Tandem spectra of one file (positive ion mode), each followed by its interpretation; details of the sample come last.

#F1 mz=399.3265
81.071=24 C6H9+;95.086=31 C7H11+;109.102=18 C8H13+;121.102=18 C9H13+;135.117=21 C10H15+;
145.061=51;147.117=20 C11H15+;161.133=30 C12H17+;175.149=20 C13H19+;399.326=100 precursor
The ion is C27H43O2+. Likely class: Steroids and steroid derivatives. (p = 1.00). It comes off at 9.2 min.
Possible structures (probability): 3beta,7beta-Dihydroxy-5beta-cholestan-26-oic acid, CC(CCCC(C)C1CCC2C3C(O)CC4CC(O)CCC4(C)C3CCC12C)C(=O)O as [M+H-2H2O]+: 11%; 3-hydroxy-5-cholestenoic acid, CC(CCCC(C)C1CCC2C3CC=C4CC(O)CCC4(C)C3CCC12C)C(=O)O as [M+H-H2O]+: 10%; other: 79%

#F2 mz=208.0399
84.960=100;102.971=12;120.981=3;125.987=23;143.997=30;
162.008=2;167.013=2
Reads as calcium adduct ion (CaC7H10N3O2+). (p = 0.80). It comes off at 9.3 min.

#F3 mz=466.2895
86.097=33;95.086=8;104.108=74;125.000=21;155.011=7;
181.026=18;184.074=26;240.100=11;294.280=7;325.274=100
By mass alone: 104.108 C5H14NO+, 95.086 C7H11+, 86.097 C5H12N+. Commonly read as 104.108 (choline), though other structures fit. It comes off at 9.3 min.

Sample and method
Sample origin: Mus musculus
Instrument: Q Exactive
Health: healthy
Time: day 96
Treatment: iron-deficient diet
Material: feces
Extract: methanol-water (4:1)
Method: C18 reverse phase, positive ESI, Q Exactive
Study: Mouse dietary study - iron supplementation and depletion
Tags: Dietary study, iron, metals
MassIVE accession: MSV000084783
